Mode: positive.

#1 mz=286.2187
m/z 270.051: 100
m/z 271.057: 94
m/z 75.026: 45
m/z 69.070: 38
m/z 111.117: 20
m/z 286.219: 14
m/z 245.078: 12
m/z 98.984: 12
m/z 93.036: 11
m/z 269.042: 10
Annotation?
Fragments with one fitting formula: 111.117 C8H15+, 69.070 C5H9+. No formula scored well. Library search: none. RT = 9.1 min

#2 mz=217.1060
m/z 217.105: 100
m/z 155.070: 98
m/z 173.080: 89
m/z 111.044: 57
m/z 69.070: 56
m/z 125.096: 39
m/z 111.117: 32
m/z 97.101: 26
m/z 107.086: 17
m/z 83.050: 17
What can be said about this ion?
Ranked ion formulas (unconfirmed): C10H17O5+ 0.90. If right, neutral C10H16O5, [M+H]+. If C10H17O5+: assigned ions: 173.080 C8H13O4+, 155.070 C8H11O3+, 125.096 C8H13O+, 111.117 C8H15+, 111.044 C6H7O2+, 107.086 C8H11+, 97.101 C7H13+, 83.050 C5H7O+, 69.070 C5H9+. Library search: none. RT = 8.8 min

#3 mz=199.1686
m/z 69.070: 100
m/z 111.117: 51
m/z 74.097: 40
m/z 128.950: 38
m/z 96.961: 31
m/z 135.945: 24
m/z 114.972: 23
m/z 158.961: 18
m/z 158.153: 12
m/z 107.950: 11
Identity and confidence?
Composition C12H23O2+; not identified further. A better scan would help confirm this. Much of the strong signal is not assigned to this ion. RT = 9.2 min

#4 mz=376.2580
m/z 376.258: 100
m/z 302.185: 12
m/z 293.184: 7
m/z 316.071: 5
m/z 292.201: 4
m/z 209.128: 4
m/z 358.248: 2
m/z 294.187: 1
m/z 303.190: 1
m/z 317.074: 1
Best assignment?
[M+H]+ of C21H33N3O3; best candidate, uncertain: CC(C)(C)C(=O)Nc1cc(NC(=O)C(C)(C)C)cc(NC(=O)C(C)(C)C)c1. RT = 9.2 min.
Possible structures for C21H33N3O3 [M+H]+ (probability): CC(C)(C)C(=O)Nc1cc(NC(=O)C(C)(C)C)cc(NC(=O)C(C)(C)C)c1 (53%) | CC(C)CC(=O)Nc1cc(NC(=O)C(C)(C)C)cc(NC(=O)C(C)(C)C)c1 (4%) | none of these (43%)
Assigned peaks: 209.128 C11H17N2O2+ | 292.201 C16H26N3O2+ (loss of C5H8O) | 293.184 C16H25N2O3+ (loss of C5H9N) | 302.185 C17H24N3O2+ (loss of C4H10O) | 358.248 C21H32N3O2+ (loss of H2O) | 376.258 precursor

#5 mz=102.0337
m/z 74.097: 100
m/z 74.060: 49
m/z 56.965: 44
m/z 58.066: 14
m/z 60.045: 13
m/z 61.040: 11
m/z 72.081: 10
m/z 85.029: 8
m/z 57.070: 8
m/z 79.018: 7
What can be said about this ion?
No formula scored well. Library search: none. RT = 8.9 min

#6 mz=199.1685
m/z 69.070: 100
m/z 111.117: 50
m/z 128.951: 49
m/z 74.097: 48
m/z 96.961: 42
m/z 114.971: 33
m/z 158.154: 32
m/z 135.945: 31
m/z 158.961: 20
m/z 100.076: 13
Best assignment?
C12H23O2+; most likely C12H22O2 as [M+H]+. No structure assigned. Much of the strong signal is not assigned to this ion. RT = 8.9 min

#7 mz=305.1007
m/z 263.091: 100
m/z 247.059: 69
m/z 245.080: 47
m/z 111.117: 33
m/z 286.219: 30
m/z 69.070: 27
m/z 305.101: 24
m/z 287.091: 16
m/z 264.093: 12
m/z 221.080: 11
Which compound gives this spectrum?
[M+H]+ of C16H16O6; best candidate, uncertain: COc1cc(OC)c2c(O)c3c(cc2c1)OC(C)(O)CC3=O. RT = 8.7 min.
Possible structures for C16H16O6 [M+H]+ (probability): COc1cc(OC)c2c(O)c3c(cc2c1)OC(C)(O)CC3=O (53%) | none of these (47%)
Assigned peaks: 69.070 C5H9+ | 221.080 C12H13O4+ (loss of C4H4O2) | 245.080 C14H13O4+ (loss of C2H4O2) | 247.059 C13H11O5+ (loss of C3H6O) | 263.091 C14H15O5+ (loss of C2H2O) | 287.091 C16H15O5+ (loss of H2O) | 305.101 precursor

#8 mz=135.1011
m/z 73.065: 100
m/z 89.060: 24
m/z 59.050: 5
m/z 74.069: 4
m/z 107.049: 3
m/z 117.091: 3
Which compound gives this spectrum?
[M+H]+ of C6H14O3, probably 2-(2-Ethoxyethoxy)ethanol, CCOCCOCCO. Class: Organooxygen compounds. RT = 8.8 min.
Possible structures for C6H14O3 [M+H]+ (probability): 2-(2-Ethoxyethoxy)ethanol, CCOCCOCCO (80%) | none of these (20%)
Assigned peaks: 59.050 C3H7O+ (loss of C3H8O2) | 73.065 C4H9O+ (*CCOCC) | 89.060 C4H9O2+ (loss of C2H6O)

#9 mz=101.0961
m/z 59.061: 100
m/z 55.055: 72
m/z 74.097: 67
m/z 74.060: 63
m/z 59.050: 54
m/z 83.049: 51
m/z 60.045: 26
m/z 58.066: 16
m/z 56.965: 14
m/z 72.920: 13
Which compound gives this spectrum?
C6H13O+; most likely C6H12O as [M+H]+. No structure assigned. Much of the strong signal is not assigned to this ion. RT = 8.9 min

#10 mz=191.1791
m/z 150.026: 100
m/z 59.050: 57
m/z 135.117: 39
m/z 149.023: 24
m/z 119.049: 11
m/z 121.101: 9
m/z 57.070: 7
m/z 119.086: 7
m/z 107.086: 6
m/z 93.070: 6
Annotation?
Tentative composition C14H23+. A better scan would help confirm this. Much of the strong signal is not assigned to this ion. RT = 9.1 min

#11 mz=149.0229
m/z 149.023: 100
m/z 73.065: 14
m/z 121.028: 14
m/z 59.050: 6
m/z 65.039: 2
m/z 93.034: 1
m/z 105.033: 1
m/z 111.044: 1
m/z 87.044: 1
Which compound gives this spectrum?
Composition C8H5O3+; not identified further. RT = 8.9 min

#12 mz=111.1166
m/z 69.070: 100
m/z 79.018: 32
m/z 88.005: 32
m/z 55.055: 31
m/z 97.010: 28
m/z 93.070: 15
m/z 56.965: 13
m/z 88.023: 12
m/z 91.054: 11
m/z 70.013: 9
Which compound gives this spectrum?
Composition C8H15+; not identified further. RT = 8.9 min

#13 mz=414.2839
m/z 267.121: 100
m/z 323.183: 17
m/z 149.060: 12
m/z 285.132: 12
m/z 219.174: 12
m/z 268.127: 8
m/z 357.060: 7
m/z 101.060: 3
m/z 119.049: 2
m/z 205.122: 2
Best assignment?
Composition C22H40NO6+; not identified further. Much of the strong signal is not assigned to this ion. RT = 8.9 min

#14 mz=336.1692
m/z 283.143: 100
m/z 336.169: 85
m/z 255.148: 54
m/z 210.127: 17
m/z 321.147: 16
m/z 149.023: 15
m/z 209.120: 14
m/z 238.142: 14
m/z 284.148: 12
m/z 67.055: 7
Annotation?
Ranked ion formulas (unconfirmed): C20H22N3O2+ 0.78. If right, neutral C20H21N3O2, [M+H]+. If C20H22N3O2+: peaks explained: 283.143 C17H19N2O2+, 255.148 C16H19N2O+, 210.127 C15H16N+, 67.055 C5H7+. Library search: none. RT = 8.7 min

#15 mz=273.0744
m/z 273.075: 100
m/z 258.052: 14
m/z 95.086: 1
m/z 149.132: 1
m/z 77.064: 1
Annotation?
C15H13O5+; most likely C15H12O5 as [M+H]+. No structure assigned. RT = 9.0 min.
Possible structures for C15H12O5 [M+H]+ (probability): Rubrofusarin, COc1cc(O)c2c(O)c3c(=O)cc(C)oc3cc2c1 (11%) | COc1cc(=O)cc2cc3oc(C)cc(O)c3c(O)c12 (4%) | none of these (85%)
Assigned peaks: 258.052 C14H10O5+• | 273.075 precursor

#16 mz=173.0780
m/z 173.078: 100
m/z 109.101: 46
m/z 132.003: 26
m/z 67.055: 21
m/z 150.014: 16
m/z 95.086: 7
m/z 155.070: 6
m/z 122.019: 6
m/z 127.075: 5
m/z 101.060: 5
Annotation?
Tentative composition C6H14NaO4+. The call may need more than this one scan. RT = 8.8 min

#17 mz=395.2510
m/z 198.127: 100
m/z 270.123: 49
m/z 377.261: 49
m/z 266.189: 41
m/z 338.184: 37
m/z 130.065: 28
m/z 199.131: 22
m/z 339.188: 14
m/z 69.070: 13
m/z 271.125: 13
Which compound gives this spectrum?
Composition C24H32N3O2+; not identified further. The selected precursor is its M+1 isotope peak. RT = 9.2 min

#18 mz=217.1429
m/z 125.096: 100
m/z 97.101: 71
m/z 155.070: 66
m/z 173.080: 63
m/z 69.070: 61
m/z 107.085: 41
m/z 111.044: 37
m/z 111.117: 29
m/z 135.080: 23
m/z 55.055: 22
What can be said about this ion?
[M+H]+ of C11H20O4; a weak lead is 10-Methoxy-10-oxodecanoic acid, COC(=O)CCCCCCCCC(=O)O or something close to it. RT = 8.7 min.
Assigned peaks: 55.055 C4H7+ | 69.070 C5H9+ | 97.101 C7H13+ | 107.085 C8H11+ | 111.044 C6H7O2+ | 111.117 C8H15+ | 125.096 C8H13O+ (loss of C3H8O3) | 135.080 C9H11O+ (loss of C2H10O3) | 155.070 C8H11O3+ (loss of C3H10O) | 173.080 C8H13O4+ (loss of C3H8)

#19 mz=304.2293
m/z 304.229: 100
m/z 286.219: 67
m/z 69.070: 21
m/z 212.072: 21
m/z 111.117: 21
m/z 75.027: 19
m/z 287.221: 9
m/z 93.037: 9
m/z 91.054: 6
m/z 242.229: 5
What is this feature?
Losses from the precursor: H2O to 286.219. Fragments with one fitting formula: 111.117 C8H15+, 91.054 C7H7+, 69.070 C5H9+. No formula scored well. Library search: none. RT = 9.0 min

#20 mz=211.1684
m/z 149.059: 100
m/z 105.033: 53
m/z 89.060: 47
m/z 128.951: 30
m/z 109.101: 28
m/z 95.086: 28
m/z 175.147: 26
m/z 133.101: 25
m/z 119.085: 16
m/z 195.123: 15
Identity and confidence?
Losses from the precursor: 2 H2O to 175.147. Fragments with one fitting formula: 109.101 C8H13+, 95.086 C7H11+, 89.060 C4H9O2+. Possible markers: 89.060 (polyethylene glycol unit). No formula scored well. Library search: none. RT = 8.7 min

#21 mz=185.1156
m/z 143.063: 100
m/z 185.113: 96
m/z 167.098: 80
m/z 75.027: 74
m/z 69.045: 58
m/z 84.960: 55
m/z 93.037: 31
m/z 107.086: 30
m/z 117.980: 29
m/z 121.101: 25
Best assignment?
Losses from the precursor: CH2O2 + H2O to 121.101. Fragments with one fitting formula: 121.101 C9H13+, 107.086 C8H11+. No formula scored well. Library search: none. RT = 9.2 min

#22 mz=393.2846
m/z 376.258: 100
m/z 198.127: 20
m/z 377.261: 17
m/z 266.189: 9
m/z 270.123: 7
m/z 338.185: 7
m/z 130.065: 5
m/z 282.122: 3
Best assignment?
Tentative composition C21H37N4O3+. A better scan would help confirm this. RT = 9.1 min.
Assigned peaks: 130.065 C9H8N+ | 198.127 C14H16N+ | 266.189 C19H24N+ | 376.258 C21H34N3O3+ (loss of NH3)

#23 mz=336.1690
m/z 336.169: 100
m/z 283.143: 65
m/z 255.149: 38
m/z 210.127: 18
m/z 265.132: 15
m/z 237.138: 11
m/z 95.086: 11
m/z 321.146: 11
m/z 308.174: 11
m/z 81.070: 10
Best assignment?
C20H22N3O2+; most likely C20H21N3O2 as [M+H]+. No structure assigned. A better scan would help confirm this. RT = 9.2 min.
Possible structures for C20H21N3O2 [M+H]+ (probability): C=CC(C)(C)c1[nH]c2ccccc2c1C=c1[nH]c(=O)c(=CC)[nH]c1=O (13%) | none of these (87%)
Assigned peaks: 81.070 C6H9+ | 95.086 C7H11+ | 210.127 C15H16N+ | 237.138 C16H17N2+ (loss of C4H5NO2) | 255.149 C16H19N2O+ (loss of C4H3NO) | 265.132 C17H17N2O+ (loss of C3H5NO) | 283.143 C17H19N2O2+ (loss of C3H3N) | 308.174 C19H22N3O+ (loss of CO) | 321.146 C19H19N3O2+• | 336.169 precursor

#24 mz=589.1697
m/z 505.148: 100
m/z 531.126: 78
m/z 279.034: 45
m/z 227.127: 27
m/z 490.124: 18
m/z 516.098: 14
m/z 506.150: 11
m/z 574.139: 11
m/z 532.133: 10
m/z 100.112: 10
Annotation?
Tentative composition C32H29O11+. RT = 9.1 min.
Possible structures for C32H28O11 [M+H]+ (probability): Aurasperone E, COc1cc(OC)c2c(O)c3c(=O)cc(C)oc3c(-c3c(OC)cc4cc5c(c(O)c4c3OC)C(=O)CC(C)(O)O5)c2c1 (16%) | fonsecinone C, COc1cc(OC)c2c(O)c3c(c(-c4c(OC)cc5cc(O)c6c(=O)cc(C)oc6c5c4OC)c2c1)OC(C)(O)CC3=O (6%) | fonsecinone B, COc1cc(OC)c2c(O)c3c(c(-c4c(OC)cc5cc6oc(C)cc(=O)c6c(O)c5c4OC)c2c1)OC(C)(O)CC3=O (3%) | none of these (75%)
Assigned peaks: 227.127 C12H19O4+ | 279.034 C9H11O10+ | 490.124 C27H22O9+• | 505.148 C28H25O9+ (loss of C4H4O2) | 531.126 C29H23O10+ (loss of C3H6O) | 532.133 C29H24O10+•

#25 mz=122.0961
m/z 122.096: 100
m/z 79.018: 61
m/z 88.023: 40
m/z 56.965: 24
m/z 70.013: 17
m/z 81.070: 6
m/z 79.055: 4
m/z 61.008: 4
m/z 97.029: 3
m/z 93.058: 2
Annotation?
Composition C8H12N+; not identified further. A better scan would help confirm this. Much of the strong signal is not assigned to this ion. RT = 8.7 min

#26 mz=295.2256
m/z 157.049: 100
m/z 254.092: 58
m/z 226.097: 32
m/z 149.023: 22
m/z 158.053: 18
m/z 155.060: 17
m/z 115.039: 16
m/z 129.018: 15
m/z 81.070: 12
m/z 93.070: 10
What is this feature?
Tentative composition C18H31O3+. Much of the strong signal is not assigned to this ion. RT = 8.8 min

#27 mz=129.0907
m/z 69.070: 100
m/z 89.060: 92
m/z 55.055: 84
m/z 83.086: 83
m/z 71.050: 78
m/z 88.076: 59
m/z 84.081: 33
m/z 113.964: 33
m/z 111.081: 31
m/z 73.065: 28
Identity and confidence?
Losses from the precursor: H2O to 111.081, CH2O2 to 83.086, C2H4O2 to 69.070. Fragments with one fitting formula: 111.081 C7H11O+, 89.060 C4H9O2+, 88.076 C4H10NO+, 84.081 C5H10N+, 83.086 C6H11+, 73.065 C4H9O+, 71.050 C4H7O+, 69.070 C5H9+, 55.055 C4H7+. Possible markers: 89.060 (polyethylene glycol unit), 84.081 (lysine or pipecolate immonium). No formula scored well. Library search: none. RT = 8.8 min

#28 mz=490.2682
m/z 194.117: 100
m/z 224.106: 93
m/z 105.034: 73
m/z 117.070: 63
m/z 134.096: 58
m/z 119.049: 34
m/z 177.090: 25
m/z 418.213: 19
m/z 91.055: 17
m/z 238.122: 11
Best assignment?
C29H36N3O4+; most likely C29H32N2O4 as [M+NH4]+. No structure assigned. RT = 9.2 min.
Possible structures for C29H32N2O4 [M+NH4]+ (probability): CC(=O)OCC(Cc1ccccc1)NC(=O)C(CCCc1ccccc1)NC(=O)c1ccccc1 (in silico) (13%) | none of these (87%)
Assigned peaks: 91.055 C7H7+ | 105.034 C7H5O+ | 117.070 C9H9+ | 119.049 C8H7O+ | 134.096 C9H12N+ | 177.090 C11H13O2+ | 194.117 C11H16NO2+ | 224.106 C15H14NO+ | 238.122 C16H16NO+ | 418.213 C25H28N3O3+ (loss of C4H8O)

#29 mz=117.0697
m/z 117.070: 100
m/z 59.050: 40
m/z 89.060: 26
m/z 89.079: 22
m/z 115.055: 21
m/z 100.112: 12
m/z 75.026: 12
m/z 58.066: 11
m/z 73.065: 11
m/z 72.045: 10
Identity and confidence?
Composition C9H9+; not identified further. May be an in-source fragment. Much of the strong signal is not assigned to this ion. RT = 9.0 min

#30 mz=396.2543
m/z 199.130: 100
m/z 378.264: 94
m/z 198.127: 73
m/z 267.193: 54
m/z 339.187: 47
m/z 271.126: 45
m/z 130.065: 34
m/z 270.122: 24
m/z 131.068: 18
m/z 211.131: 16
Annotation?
C24H32N3O2+; most likely C24H31N3O2 as [M+H]+. No structure assigned. The selected precursor is its M+2 isotope peak. RT = 9.1 min

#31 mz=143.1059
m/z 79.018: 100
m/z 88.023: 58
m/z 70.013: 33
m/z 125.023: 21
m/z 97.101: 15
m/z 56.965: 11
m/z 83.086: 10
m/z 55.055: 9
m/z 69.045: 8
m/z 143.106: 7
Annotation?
C8H15O2+; most likely C8H14O2 as [M+H]+. No structure assigned. Much of the strong signal is not assigned to this ion. RT = 8.9 min

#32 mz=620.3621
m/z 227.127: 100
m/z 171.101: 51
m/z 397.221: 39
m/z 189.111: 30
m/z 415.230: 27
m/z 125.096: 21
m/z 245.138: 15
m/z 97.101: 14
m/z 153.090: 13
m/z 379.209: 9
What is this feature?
Tentative composition C30H54NO12+. RT = 9.1 min.
Assigned peaks: 97.101 C7H13+ | 125.096 C8H13O+ | 153.090 C9H13O2+ | 171.101 C9H15O3+ | 189.111 C9H17O4+ | 227.127 C12H19O4+ | 245.138 C12H21O5+ | 397.221 C21H33O7+ | 415.230 C21H35O8+

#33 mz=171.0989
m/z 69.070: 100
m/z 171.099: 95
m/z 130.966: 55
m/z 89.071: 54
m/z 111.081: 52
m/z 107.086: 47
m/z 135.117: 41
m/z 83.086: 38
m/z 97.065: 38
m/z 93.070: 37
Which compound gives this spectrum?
Fragments with one fitting formula: 97.065 C6H9O+. No formula scored well. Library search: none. RT = 9.2 min

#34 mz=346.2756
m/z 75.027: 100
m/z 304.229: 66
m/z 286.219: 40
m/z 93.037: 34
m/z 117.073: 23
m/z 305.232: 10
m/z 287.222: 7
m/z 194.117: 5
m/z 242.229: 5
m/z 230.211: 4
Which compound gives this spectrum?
Losses from the precursor: C3H6 to 304.229. Ranked ion formulas (unconfirmed): C19H40NO2S+ 0.87. If right, neutral C19H39NO2S, [M+H]+. If C19H40NO2S+: peaks explained: 304.229 C16H34NO2S+, 286.219 C16H32NOS+, 117.073 C6H13S+, 93.037 C3H9OS+, 75.027 C3H7S+. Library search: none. RT = 9.0 min

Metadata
Listed for the study as a whole: Bacteria, Fungi
MS platform: Q Exactive Plus
Sample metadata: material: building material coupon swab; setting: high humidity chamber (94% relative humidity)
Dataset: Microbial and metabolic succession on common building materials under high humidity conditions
Keywords: metabolomics, built environment
